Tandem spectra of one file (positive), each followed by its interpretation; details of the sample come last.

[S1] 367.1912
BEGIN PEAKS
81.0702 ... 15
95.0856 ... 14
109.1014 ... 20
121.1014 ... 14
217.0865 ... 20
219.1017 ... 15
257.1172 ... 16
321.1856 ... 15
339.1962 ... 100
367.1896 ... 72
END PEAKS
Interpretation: Tentative composition C23H27O4+. Another ion of the same compound would help confirm this. Elutes at 11.6 min.
Peak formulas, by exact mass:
- m/z 81.0702 C6H9+
- m/z 95.0856 C7H11+
- m/z 109.1014 C8H13+
- m/z 121.1014 C9H13+
- m/z 217.0865 C13H13O3+
- m/z 219.1017 C13H15O3+
- m/z 257.1172 C16H17O3+
- m/z 321.1856 C22H25O2+
- m/z 339.1962 C22H27O3+
- m/z 367.1896 C23H27O4+ (precursor)

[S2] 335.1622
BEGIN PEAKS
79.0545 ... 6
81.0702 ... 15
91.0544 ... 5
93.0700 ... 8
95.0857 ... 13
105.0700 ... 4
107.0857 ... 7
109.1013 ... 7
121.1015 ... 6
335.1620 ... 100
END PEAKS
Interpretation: Fragments with one fitting formula: 121.1015 C9H13+, 109.1013 C8H13+, 107.0857 C8H11+, 105.0700 C8H9+, 95.0857 C7H11+, 93.0700 C7H9+, 91.0544 C7H7+, 81.0702 C6H9+, 79.0545 C6H7+. Ranked ion formulas (unconfirmed): C20H24NaO3+ (score 0.09, explains 95%). Elutes at 11.6 min.

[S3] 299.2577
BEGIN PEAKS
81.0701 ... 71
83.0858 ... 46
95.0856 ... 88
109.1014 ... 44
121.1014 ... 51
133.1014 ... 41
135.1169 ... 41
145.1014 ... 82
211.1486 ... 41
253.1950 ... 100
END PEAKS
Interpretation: Ion formula C18H35O3+; adduct and structure open. A better scan would help confirm this. Elutes at 11.6 min.
Peak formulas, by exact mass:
- m/z 81.0701 C6H9+
- m/z 83.0858 C6H11+
- m/z 95.0856 C7H11+
- m/z 109.1014 C8H13+
- m/z 121.1014 C9H13+
- m/z 133.1014 C10H13+
- m/z 135.1169 C10H15+
- m/z 145.1014 C11H13+

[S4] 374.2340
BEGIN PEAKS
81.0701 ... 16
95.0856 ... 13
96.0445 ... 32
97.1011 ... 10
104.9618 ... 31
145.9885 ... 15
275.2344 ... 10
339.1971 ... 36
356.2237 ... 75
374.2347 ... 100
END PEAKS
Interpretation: Tentative composition C17H37NNaO4S+. Elutes at 11.6 min.
Peak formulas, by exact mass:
- m/z 81.0701 C6H9+
- m/z 95.0856 C7H11+
- m/z 96.0445 C5H6NO+
- m/z 97.1011 C7H13+
- m/z 104.9618 H2NaO3S+
- m/z 145.9885 C2H5NNaO3S+
- m/z 356.2237 C17H35NNaO3S+
- m/z 374.2347 C17H37NNaO4S+ (precursor)

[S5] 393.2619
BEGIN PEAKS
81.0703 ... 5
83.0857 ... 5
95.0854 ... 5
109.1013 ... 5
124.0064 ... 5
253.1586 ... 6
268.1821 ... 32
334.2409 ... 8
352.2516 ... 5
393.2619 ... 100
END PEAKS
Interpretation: Fragments with one fitting formula: 109.1013 C8H13+, 95.0854 C7H11+, 83.0857 C6H11+, 81.0703 C6H9+. Elutes at 11.6 min.

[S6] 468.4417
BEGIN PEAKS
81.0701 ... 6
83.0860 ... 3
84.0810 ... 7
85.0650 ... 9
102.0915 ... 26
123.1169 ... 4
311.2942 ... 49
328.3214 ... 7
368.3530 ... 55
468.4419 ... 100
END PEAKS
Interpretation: [M+H]+ of C29H57NO3; probably CCCCCCCCCCCCCCCCCC(=O)OCCN1C(C)(C)CC(O)CC1(C)C or a near isomer. Elutes at 11.7 min.
Structure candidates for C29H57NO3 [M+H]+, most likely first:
- CCCCCCCCCCCCCCCCCC(=O)OCCN1C(C)(C)CC(O)CC1(C)C: 0.71
- something else: 0.29
Peak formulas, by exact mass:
- m/z 81.0701 C6H9+
- m/z 83.0860 C6H11+
- m/z 84.0810 C5H10N+
- m/z 85.0650 C5H9O+
- m/z 102.0915 C5H12NO+
- m/z 123.1169 C9H15+
- m/z 311.2942 C20H39O2+
- m/z 328.3214 C20H42NO2+
- m/z 368.3530 C23H46NO2+
- m/z 468.4419 C29H58NO3+ (precursor)

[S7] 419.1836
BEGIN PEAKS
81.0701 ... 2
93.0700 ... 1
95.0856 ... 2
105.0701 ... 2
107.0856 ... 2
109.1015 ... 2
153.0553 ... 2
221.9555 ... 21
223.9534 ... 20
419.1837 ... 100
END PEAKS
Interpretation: Tentative composition C24H28NaO5+. Another ion of the same compound would help confirm this. Elutes at 11.9 min.

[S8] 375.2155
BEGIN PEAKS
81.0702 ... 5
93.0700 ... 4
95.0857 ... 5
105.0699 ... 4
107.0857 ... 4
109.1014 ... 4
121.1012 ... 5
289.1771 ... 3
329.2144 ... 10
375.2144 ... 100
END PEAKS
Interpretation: Ion C20H32NaO5+, likely [M+Na]+ of C20H32O5; structure open. Elutes at 11.9 min.
Peak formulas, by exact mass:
- m/z 81.0702 C6H9+
- m/z 93.0700 C7H9+
- m/z 95.0857 C7H11+
- m/z 105.0699 C8H9+
- m/z 107.0857 C8H11+
- m/z 109.1014 C8H13+
- m/z 121.1012 C9H13+
- m/z 289.1771 C16H26NaO3+
- m/z 375.2144 C20H32NaO5+ (precursor)

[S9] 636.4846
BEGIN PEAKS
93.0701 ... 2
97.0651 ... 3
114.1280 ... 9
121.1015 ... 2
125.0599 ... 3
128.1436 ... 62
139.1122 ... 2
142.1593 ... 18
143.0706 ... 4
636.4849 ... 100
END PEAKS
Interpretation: Ranked ion formulas (unconfirmed): C37H66NO7+ (score 0.77, explains 100%). Assuming C37H66NO7+: fragment formulas: 143.0706 C7H11O3+, 142.1593 C9H20N+, 128.1436 C8H18N+, 125.0599 C7H9O2+, 114.1280 C7H16N+, 97.0651 C6H9O+. Elutes at 11.9 min.

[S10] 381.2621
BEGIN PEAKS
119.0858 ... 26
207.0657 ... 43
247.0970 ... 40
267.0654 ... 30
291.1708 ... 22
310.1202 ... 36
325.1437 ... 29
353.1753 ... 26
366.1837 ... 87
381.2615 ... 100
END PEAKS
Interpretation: Fragments with one fitting formula: 119.0858 C9H11+. Elutes at 11.9 min.

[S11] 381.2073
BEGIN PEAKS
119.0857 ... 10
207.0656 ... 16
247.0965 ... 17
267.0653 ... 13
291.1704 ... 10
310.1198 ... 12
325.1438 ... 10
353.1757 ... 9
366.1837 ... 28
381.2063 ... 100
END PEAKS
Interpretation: Mass differences fit C2H4 to 353.1757. Fragments with one fitting formula: 119.0857 C9H11+. Elutes at 11.9 min.

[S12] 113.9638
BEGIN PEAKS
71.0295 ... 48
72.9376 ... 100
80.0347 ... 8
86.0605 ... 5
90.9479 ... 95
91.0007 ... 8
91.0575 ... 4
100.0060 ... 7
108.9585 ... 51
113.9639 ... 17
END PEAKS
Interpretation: Probably not a sample metabolite as such: iron adduct ion, FeC2H4NO+. Elutes at 12.0 min.

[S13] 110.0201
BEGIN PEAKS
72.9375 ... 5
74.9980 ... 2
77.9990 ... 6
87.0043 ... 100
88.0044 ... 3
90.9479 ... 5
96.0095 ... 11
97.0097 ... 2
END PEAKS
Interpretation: Probably not a sample metabolite as such: magnesium adduct ion, MgC2H4N3O+. Elutes at 12.0 min.

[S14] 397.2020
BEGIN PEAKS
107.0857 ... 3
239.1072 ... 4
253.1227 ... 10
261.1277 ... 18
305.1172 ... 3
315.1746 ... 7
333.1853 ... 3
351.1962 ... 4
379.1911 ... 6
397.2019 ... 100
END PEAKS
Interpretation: Tentative composition C24H29O5+. A better scan would help confirm this. Elutes at 12.0 min.
Peak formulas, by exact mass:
- m/z 107.0857 C8H11+
- m/z 239.1072 C16H15O2+
- m/z 253.1227 C17H17O2+
- m/z 261.1277 C19H17O+
- m/z 315.1746 C23H23O+
- m/z 333.1853 C23H25O2+
- m/z 351.1962 C23H27O3+
- m/z 379.1911 C24H27O4+
- m/z 397.2019 C24H29O5+ (precursor)

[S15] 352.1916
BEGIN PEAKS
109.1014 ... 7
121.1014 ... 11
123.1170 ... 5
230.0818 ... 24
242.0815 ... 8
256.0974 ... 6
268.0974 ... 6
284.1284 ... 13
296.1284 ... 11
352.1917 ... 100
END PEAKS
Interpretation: Likely metal adduct ion. Elutes at 12.1 min.

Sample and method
Organism: Solanum lycopersicum
MS platform: Q Exactive
Material: Surface
Extract: moist swab (50% ethanol)
Method: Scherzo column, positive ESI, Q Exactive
Data set: Tomato Endophyte Positive Mode
Repository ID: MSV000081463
